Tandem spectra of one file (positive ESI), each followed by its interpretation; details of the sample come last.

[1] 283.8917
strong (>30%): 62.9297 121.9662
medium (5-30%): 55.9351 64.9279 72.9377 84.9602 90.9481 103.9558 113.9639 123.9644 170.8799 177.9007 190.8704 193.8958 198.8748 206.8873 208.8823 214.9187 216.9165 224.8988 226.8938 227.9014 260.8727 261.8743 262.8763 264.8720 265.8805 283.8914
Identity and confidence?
Likely inorganic or metal-containing ion. Retention time: 6.8 min.

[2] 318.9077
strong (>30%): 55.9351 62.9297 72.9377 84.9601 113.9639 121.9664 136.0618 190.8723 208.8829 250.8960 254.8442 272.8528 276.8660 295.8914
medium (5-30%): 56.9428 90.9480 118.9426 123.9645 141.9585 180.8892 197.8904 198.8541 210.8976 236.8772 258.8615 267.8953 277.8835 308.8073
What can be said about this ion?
Likely inorganic or metal-containing ion. Retention time: 6.6 min.

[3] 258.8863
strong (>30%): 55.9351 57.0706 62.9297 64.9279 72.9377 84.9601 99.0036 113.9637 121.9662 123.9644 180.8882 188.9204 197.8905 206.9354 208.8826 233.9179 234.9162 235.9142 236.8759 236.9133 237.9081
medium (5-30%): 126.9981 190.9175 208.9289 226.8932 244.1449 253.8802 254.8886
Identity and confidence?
Likely inorganic or metal-containing ion. Retention time: 6.8 min.

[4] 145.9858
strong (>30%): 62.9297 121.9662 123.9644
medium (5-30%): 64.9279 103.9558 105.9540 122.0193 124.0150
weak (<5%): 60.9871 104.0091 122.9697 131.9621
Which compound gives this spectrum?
Likely inorganic or metal-containing ion. Retention time: 6.8 min.

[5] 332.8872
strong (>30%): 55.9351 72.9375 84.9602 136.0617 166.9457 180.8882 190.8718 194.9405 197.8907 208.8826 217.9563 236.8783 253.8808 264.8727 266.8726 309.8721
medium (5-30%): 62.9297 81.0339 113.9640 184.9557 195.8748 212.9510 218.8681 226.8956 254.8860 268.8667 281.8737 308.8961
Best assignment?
Likely inorganic or metal-containing ion. Retention time: 6.8 min.

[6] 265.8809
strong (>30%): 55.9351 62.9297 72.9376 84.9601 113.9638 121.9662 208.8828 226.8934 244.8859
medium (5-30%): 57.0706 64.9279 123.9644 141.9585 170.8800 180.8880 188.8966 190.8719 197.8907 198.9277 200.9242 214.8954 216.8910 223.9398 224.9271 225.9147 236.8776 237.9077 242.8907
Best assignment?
Likely inorganic or metal-containing ion. Retention time: 6.8 min.

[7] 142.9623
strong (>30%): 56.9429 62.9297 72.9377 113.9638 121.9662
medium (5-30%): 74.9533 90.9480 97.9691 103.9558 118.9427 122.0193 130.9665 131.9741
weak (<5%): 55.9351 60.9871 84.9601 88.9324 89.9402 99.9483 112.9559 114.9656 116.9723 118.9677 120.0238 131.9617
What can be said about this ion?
Likely inorganic or metal-containing ion. Retention time: 7.0 min.

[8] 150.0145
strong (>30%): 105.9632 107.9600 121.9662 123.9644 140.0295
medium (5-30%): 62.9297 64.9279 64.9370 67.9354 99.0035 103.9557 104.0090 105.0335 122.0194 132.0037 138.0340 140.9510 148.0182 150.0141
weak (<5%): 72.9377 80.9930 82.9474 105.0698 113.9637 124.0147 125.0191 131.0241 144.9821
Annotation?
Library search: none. No confident formula. Neutral losses: H2O to 132.0037, CO to 122.0194. Retention time: 6.6 min.

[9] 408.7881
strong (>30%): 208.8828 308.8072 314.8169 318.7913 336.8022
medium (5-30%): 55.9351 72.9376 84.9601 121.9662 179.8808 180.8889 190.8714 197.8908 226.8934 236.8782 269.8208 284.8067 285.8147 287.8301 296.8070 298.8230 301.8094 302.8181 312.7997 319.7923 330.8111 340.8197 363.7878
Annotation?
Likely inorganic or metal-containing ion. Retention time: 6.7 min.

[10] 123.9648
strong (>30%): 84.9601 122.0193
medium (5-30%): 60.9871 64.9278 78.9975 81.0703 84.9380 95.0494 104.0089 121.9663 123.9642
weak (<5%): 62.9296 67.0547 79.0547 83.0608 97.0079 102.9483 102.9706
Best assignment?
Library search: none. No confident formula. Retention time: 6.7 min.

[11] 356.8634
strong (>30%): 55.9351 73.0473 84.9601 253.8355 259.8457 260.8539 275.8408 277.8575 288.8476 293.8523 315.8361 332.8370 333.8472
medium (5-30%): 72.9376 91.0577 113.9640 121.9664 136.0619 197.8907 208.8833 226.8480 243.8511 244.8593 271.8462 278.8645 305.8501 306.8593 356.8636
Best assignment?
Likely inorganic or metal-containing ion. Retention time: 6.8 min.

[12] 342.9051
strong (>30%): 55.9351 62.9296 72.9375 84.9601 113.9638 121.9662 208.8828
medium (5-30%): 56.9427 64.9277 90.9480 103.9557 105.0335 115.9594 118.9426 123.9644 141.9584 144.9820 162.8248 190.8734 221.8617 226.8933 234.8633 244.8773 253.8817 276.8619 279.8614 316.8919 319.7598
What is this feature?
Likely inorganic or metal-containing ion. Retention time: 6.6 min.

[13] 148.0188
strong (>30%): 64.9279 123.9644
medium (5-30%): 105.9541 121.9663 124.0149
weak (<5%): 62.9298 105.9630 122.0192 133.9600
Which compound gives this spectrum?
Likely inorganic or metal-containing ion. Retention time: 6.6 min.

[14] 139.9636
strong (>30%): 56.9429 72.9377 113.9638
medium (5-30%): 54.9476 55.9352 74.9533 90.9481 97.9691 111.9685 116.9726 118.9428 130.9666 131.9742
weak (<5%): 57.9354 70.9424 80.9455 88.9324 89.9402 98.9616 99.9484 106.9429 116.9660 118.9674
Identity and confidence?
Likely inorganic or metal-containing ion. Retention time: 6.7 min.

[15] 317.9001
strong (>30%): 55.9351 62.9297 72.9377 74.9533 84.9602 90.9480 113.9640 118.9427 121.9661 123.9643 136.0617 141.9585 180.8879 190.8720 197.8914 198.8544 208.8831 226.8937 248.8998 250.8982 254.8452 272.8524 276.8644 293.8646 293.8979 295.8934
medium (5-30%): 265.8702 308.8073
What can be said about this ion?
Likely inorganic or metal-containing ion. Retention time: 6.7 min.

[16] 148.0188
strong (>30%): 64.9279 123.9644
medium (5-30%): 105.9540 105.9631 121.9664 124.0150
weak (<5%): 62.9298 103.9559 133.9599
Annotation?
Likely inorganic or metal-containing ion. Retention time: 7.0 min.

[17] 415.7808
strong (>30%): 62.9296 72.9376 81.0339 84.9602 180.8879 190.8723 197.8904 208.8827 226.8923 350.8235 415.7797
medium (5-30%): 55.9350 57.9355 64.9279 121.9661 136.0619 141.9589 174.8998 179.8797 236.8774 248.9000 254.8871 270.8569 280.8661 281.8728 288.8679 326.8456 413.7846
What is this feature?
Likely inorganic or metal-containing ion. Retention time: 6.5 min.

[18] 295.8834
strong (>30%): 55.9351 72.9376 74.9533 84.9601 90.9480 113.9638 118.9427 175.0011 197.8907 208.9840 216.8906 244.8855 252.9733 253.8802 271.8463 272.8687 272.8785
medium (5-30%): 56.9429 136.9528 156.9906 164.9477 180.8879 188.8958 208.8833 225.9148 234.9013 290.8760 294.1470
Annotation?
Likely inorganic or metal-containing ion. Retention time: 6.9 min.

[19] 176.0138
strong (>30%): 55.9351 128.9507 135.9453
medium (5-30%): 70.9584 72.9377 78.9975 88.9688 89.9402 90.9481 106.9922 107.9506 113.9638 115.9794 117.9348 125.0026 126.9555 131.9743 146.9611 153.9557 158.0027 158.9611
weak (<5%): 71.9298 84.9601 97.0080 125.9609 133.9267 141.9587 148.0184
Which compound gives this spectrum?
Likely inorganic or metal-containing ion. Retention time: 6.6 min.

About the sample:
Mass spectrometer: Q Exactive Plus
Study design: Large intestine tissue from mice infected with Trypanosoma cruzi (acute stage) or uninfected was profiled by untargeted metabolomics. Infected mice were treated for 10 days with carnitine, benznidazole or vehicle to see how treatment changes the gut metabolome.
Run type: standard
Method: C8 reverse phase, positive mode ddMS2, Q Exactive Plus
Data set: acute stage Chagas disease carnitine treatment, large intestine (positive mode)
